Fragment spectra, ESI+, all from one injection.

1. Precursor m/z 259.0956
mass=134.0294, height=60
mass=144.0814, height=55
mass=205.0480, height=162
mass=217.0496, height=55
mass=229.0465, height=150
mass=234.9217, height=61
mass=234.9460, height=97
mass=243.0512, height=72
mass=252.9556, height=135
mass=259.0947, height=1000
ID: Ion formula probably C15H15O4+. Retention 5.1 min.

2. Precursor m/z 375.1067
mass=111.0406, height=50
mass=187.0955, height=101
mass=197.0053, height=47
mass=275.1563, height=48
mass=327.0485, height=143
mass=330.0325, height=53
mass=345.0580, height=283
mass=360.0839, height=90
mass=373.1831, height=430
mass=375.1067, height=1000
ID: Ion formula probably C19H19O8+. This scan alone may not settle the call. Retention 5.2 min.

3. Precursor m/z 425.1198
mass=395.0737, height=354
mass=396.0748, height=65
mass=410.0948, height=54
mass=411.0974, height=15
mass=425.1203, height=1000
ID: Formula candidates: C23H21O8+, score 0.47; C23H26BrN2O+, score 0.18. Retention 5.2 min.

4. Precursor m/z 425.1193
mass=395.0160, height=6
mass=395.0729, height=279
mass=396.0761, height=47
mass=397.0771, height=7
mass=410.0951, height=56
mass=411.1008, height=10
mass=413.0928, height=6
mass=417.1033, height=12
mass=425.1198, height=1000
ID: Ion formula C21H22NaO8+; adduct and structure open. This scan alone may not settle the call. Retention 5.3 min.

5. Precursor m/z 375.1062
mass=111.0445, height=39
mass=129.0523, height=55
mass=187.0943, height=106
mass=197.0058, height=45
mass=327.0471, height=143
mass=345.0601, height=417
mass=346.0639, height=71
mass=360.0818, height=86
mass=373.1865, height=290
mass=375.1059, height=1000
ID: Ion formula C19H19O8+; adduct and structure open. This scan alone may not settle the call. Retention 5.3 min.

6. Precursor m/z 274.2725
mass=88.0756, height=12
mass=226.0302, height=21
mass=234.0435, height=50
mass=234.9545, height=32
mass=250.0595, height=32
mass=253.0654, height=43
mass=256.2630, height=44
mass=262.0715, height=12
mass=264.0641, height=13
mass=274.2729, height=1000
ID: Ion formula probably C16H36NO2+. Retention 5.3 min.

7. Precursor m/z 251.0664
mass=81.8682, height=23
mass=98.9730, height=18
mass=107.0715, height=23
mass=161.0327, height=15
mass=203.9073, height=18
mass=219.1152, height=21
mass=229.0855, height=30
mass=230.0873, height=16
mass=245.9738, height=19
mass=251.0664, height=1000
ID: Ion formula probably C14H12NaO3+. This scan alone may not settle the call. Retention 5.4 min.

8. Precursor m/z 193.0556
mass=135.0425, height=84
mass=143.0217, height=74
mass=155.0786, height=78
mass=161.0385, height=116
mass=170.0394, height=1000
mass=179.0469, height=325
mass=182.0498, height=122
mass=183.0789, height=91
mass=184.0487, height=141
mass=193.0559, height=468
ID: Likely calcium adduct ion: CaC6H17O2S+. (p = 0.65). Retention 5.4 min.

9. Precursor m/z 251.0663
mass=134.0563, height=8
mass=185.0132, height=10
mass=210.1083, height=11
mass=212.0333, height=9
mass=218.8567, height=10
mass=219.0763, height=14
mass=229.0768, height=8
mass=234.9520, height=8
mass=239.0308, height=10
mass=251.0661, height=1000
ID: Ion formula probably C14H12NaO3+. This scan alone may not settle the call. Retention 5.4 min.

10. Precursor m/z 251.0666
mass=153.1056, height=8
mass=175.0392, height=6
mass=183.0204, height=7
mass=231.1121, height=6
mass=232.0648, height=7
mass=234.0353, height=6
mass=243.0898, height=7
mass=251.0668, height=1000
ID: Ion formula probably C14H12NaO3+. This scan alone may not settle the call. Retention 5.4 min.

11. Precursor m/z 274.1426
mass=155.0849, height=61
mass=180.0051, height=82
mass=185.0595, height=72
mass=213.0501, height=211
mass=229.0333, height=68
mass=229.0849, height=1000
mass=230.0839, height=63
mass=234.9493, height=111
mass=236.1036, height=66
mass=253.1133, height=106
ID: Ion formula probably C16H20NO3+. (p = 0.82). Retention 5.4 min.
Peaks: m/z 155.0849 C12H11+ loss of C4H9NO3 | m/z 229.0849 C14H13O3+ loss of C2H7N

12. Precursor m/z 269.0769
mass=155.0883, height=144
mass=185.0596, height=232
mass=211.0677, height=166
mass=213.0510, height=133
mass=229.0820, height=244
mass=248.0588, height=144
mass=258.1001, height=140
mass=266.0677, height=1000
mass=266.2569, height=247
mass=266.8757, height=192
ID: Ion formula C14H14NaO4+; adduct and structure open. This scan alone may not settle the call. Much of the strong signal is not assigned to this ion. Retention 5.4 min.

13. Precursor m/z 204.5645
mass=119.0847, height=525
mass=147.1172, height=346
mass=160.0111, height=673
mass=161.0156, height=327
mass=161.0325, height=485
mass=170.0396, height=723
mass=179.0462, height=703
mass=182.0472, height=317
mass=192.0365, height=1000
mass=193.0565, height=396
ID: No confident match or formula. Retention 5.5 min.

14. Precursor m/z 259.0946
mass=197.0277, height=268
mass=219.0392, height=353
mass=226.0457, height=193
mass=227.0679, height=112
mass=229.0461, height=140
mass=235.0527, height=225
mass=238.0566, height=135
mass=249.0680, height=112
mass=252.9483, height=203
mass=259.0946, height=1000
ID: Ion formula C15H15O4+; adduct and structure open. This scan alone may not settle the call. Much of the strong signal is not assigned to this ion. Retention 5.6 min.

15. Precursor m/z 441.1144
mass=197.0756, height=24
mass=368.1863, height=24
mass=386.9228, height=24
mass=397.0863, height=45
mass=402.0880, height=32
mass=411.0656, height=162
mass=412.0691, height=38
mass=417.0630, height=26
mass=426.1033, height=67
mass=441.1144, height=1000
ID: Ion formula C21H22NaO9+; adduct and structure open. This scan alone may not settle the call. Retention 5.6 min.

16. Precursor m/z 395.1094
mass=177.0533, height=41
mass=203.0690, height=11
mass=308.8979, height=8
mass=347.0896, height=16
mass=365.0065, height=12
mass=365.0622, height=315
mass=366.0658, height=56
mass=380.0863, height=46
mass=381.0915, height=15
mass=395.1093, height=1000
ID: Ion formula C20H20NaO7+; adduct and structure open. This scan alone may not settle the call. Retention 5.7 min.

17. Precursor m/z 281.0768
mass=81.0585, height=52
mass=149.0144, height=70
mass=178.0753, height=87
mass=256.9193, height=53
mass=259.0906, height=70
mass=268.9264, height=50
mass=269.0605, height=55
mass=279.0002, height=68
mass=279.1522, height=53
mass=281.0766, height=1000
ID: Ion formula probably C15H14NaO4+. This scan alone may not settle the call. Retention 5.8 min.

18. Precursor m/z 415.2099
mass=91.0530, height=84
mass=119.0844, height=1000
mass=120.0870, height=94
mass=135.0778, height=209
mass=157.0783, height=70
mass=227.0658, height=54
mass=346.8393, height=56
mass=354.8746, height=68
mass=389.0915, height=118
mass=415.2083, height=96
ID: Ion C24H31O6+, likely [M+H]+ of C24H30O6; structure open. This scan alone may not settle the call. (p = 0.76). Retention 5.8 min.
Peaks: m/z 91.0530 C7H7+ | m/z 119.0844 C9H11+ | m/z 415.2083 C24H31O6+ precursor

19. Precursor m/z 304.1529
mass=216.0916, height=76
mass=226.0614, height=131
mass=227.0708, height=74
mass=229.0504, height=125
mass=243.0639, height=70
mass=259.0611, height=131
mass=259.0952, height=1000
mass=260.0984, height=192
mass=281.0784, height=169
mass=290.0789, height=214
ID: Ion formula probably C17H22NO4+. (p = 0.72). Retention 5.8 min.
Peaks: m/z 226.0614 C14H10O3+• | m/z 259.0952 C15H15O4+ loss of C2H7N

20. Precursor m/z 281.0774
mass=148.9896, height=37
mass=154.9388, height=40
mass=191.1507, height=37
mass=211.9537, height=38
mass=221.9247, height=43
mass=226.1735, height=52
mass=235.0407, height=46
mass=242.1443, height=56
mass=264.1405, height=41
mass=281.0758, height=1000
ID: Ion formula probably C15H14NaO4+. This scan alone may not settle the call. Retention 5.8 min.

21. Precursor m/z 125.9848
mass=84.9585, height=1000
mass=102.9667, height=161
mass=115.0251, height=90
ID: Likely calcium adduct ion: CaC3H4NO2+. This scan alone may not settle the call. (p = 0.71). Retention 5.8 min.

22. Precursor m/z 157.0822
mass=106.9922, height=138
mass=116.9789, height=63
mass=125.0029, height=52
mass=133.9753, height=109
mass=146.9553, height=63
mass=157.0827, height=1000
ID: Ion formula probably C6H14NaO3+. This spectrum alone may not be enough to confirm it. Retention 5.9 min.

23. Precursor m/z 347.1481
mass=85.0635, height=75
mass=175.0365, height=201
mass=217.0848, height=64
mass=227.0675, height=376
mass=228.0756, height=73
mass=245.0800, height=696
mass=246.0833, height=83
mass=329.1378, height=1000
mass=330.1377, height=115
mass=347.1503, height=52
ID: Ion formula probably C19H23O6+. This scan alone may not settle the call. Retention 5.9 min.

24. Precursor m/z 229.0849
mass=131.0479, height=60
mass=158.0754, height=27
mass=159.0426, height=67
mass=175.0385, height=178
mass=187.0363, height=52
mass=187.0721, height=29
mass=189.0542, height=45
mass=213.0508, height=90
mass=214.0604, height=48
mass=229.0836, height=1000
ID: Ion C14H13O3+, likely [M+H]+ of C14H12O3; structure open. Likely class: Coumarins and derivatives. This scan alone may not settle the call. (p = 0.80). Retention 5.9 min.
Peaks: m/z 131.0479 C9H7O+ loss of C5H6O2 | m/z 159.0426 C10H7O2+ loss of C4H6O | m/z 175.0385 C10H7O3+ loss of C4H6 | m/z 214.0604 C13H10O3+• | m/z 229.0836 C14H13O3+ precursor
Possible structures for C14H12O3 [M+H]+ (probability): 0.08 Seselin, CC1(C)C=Cc2c(ccc3ccc(=O)oc23)O1 | 0.07 angenomalin, C=C(C)C1Cc2c(ccc3ccc(=O)oc23)O1 | 0.85 not listed

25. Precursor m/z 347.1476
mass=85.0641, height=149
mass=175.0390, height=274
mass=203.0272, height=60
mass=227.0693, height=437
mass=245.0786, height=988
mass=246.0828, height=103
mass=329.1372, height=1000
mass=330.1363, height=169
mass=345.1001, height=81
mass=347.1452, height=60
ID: Ion C19H23O6+, likely [M+H]+ of C19H22O6; structure open. This scan alone may not settle the call. (p = 0.83). Retention 5.9 min.
Peaks: m/z 85.0641 C5H9O+ | m/z 227.0693 C14H11O3+ loss of C5H12O3 | m/z 245.0786 C14H13O4+ loss of C5H10O2 | m/z 329.1372 C19H21O5+ loss of H2O | m/z 347.1452 C19H23O6+ precursor
Possible structures for C19H22O6 [M+H]+ (probability): 0.31 CC(C)CC(=O)OC1C(O)c2c(ccc3ccc(=O)oc23)OC1(C)C | 0.05 CCC(C)C(=O)OC1C(O)c2c(ccc3ccc(=O)oc23)OC1(C)C | 0.64 not listed

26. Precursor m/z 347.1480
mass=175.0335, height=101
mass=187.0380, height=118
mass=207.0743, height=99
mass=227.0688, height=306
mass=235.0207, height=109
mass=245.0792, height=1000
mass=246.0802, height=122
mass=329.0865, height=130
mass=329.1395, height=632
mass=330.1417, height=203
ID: Ion C19H23O6+, likely [M+H]+ of C19H22O6; structure open. This scan alone may not settle the call. (p = 0.83). Retention 6.0 min.
Peaks: m/z 187.0380 C11H7O3+ loss of C8H16O3 | m/z 227.0688 C14H11O3+ loss of C5H12O3 | m/z 245.0792 C14H13O4+ loss of C5H10O2
Possible structures for C19H22O6 [M+H]+ (probability): 0.31 CC(C)CC(=O)OC1C(O)c2c(ccc3ccc(=O)oc23)OC1(C)C | 0.05 CCC(C)C(=O)OC1C(O)c2c(ccc3ccc(=O)oc23)OC1(C)C | 0.64 not listed

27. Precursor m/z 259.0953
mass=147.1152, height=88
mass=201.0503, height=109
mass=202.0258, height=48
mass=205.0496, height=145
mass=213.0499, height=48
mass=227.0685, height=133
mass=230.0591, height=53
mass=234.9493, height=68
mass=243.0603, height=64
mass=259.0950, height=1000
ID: Ion formula probably C15H15O4+. Retention 6.0 min.

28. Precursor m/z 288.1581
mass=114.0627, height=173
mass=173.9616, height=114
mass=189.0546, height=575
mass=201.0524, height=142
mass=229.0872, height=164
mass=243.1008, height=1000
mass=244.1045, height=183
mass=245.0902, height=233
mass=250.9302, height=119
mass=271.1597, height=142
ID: Ion formula probably C17H22NO3+. Retention 6.1 min.

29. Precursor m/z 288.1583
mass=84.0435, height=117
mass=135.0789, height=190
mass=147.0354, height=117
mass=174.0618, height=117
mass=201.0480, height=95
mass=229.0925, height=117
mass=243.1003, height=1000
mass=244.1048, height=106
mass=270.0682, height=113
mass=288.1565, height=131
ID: Ion formula probably C17H22NO3+. (p = 0.87). Retention 6.1 min.
Peaks: m/z 84.0435 C4H6NO+ | m/z 135.0789 C9H11O+ loss of C8H11NO2 | m/z 243.1003 C15H15O3+ loss of C2H7N | m/z 288.1565 C17H22NO3+ precursor
Possible structures for C17H21NO3 [M+H]+ (probability): 0.14 CN(C)Cc1c(O)ccc2c3c(c(=O)oc12)CCCCC3 | 0.86 not listed

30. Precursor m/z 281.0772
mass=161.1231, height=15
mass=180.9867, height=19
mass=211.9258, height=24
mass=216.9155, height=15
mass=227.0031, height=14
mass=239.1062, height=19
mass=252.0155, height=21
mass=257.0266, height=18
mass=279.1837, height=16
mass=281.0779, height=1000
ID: Ion formula C15H14NaO4+; adduct and structure open. This ion alone may not settle the call. Retention 6.1 min.

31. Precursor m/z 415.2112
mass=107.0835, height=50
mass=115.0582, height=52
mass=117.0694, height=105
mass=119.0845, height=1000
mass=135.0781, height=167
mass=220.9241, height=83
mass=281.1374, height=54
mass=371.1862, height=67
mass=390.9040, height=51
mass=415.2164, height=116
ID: Ion formula probably C24H31O6+. This scan alone may not settle the call. (p = 0.76). Retention 6.2 min.
Peaks: m/z 117.0694 C9H9+ | m/z 119.0845 C9H11+

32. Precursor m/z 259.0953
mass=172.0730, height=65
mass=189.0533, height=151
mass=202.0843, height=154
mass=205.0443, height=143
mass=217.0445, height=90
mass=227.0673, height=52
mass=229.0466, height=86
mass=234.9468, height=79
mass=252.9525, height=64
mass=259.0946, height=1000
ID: Ion formula probably C15H15O4+. Retention 6.3 min.

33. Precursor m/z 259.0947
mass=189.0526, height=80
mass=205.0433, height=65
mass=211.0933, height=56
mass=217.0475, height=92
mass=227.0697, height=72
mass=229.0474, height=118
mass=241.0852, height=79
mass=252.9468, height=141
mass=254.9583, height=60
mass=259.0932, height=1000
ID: Ion formula C15H15O4+; adduct and structure open. Retention 6.3 min.

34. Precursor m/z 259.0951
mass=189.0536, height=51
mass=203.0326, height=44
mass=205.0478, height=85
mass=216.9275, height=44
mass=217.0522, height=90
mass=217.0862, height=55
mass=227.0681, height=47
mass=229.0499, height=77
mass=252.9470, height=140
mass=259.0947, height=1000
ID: Ion C15H15O4+, likely [M+H]+ of C15H14O4; structure open. Retention 6.4 min.

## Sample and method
Organism: Citrus sinensis
MS platform: maXis 4G
Preparation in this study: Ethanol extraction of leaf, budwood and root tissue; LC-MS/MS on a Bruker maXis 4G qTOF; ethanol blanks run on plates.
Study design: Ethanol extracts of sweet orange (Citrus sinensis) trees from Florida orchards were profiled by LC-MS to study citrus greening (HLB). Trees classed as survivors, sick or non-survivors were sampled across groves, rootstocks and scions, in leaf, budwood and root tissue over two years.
This injection: genotype: rootstock Sour Orange; health: Survivor; material: Roots; extract: ethanol; strain: Parson Brown scion; setting: orchard grove; disease rating: 2
Dataset: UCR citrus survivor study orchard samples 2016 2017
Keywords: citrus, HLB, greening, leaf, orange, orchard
